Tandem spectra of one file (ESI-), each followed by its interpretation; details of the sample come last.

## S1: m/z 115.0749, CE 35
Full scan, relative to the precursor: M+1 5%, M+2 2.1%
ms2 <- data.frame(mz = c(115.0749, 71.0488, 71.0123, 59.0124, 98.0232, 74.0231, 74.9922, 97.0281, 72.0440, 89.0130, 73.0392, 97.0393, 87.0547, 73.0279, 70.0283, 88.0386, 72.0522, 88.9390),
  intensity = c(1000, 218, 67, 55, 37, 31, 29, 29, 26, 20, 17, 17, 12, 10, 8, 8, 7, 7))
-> Precursor loses C4H8 to 59.0124. Tentative formulas, best first: C6H11O2- 0.55. If right, neutral C6H12O2, [M-H]-. If C6H11O2-: fragment formulas: 73.0279 C3H5O2-, 71.0488 C4H7O-, 71.0123 C3H3O2-, 59.0124 C2H3O2-. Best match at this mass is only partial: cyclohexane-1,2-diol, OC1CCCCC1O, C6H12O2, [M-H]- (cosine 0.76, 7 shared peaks). RT = 1280 s

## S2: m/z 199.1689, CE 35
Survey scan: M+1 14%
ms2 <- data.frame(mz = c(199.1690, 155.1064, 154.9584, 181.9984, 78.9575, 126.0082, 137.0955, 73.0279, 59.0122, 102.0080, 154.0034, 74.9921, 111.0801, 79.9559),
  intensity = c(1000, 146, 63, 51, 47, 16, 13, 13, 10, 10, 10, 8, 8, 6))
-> Small ions: 73.0279 C3H5O2-, 59.0122 C2H3O2-. RT = 1312 s

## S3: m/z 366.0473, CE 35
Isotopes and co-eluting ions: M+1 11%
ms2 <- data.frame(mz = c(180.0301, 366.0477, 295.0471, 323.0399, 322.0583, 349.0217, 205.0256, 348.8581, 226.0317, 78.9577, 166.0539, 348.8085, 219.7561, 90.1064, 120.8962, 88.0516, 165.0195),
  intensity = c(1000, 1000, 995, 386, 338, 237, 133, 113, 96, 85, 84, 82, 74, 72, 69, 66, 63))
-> Precursor loses NH3 to 349.0217, HNCO to 323.0399, CO2 to 322.0583. Tentative formulas, best first: C15H12NO10- 0.68. If right, neutral C15H13NO10, [M-H]-. If C15H12NO10-: main product ions: 349.0217 C15H9O10-, 323.0399 C14H11O9-, 322.0583 C14H12NO8-, 295.0471 C13H11O8-, 180.0301 C8H6NO4-, 165.0195 C8H5O4-. RT = 1282 s

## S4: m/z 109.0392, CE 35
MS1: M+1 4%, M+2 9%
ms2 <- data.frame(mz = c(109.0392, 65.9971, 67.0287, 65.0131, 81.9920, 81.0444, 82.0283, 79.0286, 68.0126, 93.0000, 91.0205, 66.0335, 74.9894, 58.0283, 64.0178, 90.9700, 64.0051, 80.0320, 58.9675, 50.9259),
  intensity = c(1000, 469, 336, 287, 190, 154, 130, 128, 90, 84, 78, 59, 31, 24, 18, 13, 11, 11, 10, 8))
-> Reads as magnesium adduct ion (MgC4H7NO-). (p = 0.63). RT = 1314 s

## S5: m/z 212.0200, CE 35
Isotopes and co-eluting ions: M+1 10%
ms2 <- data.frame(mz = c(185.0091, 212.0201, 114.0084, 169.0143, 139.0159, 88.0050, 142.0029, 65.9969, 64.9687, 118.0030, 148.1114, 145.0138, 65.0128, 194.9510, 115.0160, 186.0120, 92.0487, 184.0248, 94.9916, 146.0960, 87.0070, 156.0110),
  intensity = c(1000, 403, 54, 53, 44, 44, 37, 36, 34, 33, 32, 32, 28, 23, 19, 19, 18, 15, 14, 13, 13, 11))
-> Precursor loses HCN to 185.0091. Tentative formulas, best first: C8H6NO6- 0.96. If right, neutral C8H7NO6, [M-H]-. If C8H6NO6-: fragments: 185.0091 C7H5O6-, 169.0143 C7H5O5-, 88.0050 C2H2NO3-. RT = 1314 s

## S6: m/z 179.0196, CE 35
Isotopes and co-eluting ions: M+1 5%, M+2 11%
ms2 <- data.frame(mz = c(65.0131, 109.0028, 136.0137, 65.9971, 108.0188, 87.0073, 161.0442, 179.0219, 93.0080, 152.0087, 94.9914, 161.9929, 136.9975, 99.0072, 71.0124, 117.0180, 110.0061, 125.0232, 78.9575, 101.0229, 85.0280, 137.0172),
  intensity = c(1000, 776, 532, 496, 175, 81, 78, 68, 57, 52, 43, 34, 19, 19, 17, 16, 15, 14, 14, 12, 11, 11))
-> Precursor loses HNCO to 136.0137. Small ions: 108.0188 C4H2N3O-, 87.0073 C3H3O3-. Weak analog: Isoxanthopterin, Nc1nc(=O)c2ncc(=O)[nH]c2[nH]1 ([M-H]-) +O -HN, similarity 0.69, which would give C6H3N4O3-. RT = 1309 s

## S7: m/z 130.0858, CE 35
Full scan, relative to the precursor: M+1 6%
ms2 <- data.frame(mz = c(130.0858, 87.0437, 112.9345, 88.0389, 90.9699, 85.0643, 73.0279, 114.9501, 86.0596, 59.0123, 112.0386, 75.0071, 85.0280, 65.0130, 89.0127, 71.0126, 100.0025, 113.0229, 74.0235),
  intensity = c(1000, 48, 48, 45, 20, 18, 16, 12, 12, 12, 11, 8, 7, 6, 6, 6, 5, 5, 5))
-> Precursor loses C3H6 to 88.0389, CH3NO to 85.0643, C2H7N to 85.0280, C3H9N to 71.0126. Small ions: 88.0389 C3H6NO2-, 87.0437 C4H7O2-, 86.0596 C4H8NO-, 74.0235 C2H4NO2-, 73.0279 C3H5O2-, 71.0126 C3H3O2-, 59.0123 C2H3O2-. RT = 1282 s

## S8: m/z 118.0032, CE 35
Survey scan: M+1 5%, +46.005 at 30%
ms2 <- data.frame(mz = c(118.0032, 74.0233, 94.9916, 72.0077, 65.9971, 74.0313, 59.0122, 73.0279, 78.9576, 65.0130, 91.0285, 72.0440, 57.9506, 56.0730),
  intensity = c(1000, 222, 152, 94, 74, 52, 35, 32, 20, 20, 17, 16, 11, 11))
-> Unknown. RT = 1312 s

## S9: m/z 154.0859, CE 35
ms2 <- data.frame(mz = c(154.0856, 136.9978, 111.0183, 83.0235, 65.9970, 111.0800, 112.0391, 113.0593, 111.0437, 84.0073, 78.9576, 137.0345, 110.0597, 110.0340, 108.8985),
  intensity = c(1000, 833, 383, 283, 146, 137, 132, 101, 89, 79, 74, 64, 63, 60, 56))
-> Small ions: 83.0235 C3H3N2O-. The spectrum may be mixed. RT = 1307 s

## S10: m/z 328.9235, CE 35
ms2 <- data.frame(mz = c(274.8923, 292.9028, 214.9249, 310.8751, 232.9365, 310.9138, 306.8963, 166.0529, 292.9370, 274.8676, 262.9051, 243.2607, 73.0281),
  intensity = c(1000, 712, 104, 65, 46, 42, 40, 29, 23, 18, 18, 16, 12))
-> Likely inorganic or metal-containing ion. (p = 0.80). RT = 1278 s

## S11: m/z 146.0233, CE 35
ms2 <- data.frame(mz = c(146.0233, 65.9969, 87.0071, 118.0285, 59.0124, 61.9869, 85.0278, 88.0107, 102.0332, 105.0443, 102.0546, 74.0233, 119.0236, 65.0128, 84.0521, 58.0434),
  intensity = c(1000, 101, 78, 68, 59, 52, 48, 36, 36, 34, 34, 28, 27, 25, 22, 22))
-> Precursor loses CO to 118.0285, CO2 to 102.0332. The spectrum may be mixed. RT = 1299 s

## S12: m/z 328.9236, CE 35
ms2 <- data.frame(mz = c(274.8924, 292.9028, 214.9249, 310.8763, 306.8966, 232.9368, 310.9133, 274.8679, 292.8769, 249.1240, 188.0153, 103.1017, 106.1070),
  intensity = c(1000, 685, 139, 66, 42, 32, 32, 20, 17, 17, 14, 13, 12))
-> Likely inorganic or metal-containing ion. (p = 0.80). RT = 1305 s

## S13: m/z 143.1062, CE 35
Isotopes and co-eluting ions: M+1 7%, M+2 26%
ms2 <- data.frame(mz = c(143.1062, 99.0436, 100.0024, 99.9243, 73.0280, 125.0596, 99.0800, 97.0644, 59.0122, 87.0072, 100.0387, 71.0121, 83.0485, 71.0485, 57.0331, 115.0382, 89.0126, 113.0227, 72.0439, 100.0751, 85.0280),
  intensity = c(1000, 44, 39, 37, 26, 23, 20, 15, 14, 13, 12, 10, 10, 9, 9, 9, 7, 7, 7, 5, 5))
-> Precursor loses C2H6O to 97.0644. Small ions: 73.0280 C3H5O2-, 72.0439 C3H6NO-, 71.0121 C3H3O2-, 59.0122 C2H3O2-, 57.0331 C3H5O-. RT = 1316 s

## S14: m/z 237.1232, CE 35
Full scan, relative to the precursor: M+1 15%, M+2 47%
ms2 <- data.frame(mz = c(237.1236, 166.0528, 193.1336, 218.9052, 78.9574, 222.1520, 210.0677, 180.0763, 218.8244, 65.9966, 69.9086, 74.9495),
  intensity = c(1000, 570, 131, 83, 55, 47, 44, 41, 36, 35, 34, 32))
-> Likely formula C12H18N2O3 ([M-H]-, ion C12H17N2O3-). A better scan would help confirm this. (p = 0.80). RT = 1305 s.
Annotated peaks: 237.1236 = precursor; 193.1336 = C11H17N2O- (CO2 lost); 166.0528 = C8H8NO3- (C4H9N lost)
Possible structures for C12H18N2O3 [M-H]- (probability): 0.18 Secobarbital, C=CCC1(C(C)CCC)C(O)=NC(=O)N=C1O; 0.03 Flutimide, CC(C)C=C1N=C(CC(C)C)C(=O)N(O)C1=O; 0.79 something else

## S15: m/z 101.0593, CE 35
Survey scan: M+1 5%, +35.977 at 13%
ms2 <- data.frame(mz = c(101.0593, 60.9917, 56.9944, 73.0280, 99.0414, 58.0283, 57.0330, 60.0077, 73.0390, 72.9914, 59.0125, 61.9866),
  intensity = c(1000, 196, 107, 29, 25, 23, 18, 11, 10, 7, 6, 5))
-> Precursor loses C2H4 to 73.0280. Small ions: 73.0280 C3H5O2-, 58.0283 C2H4NO-, 57.0330 C3H5O-. RT = 1278 s
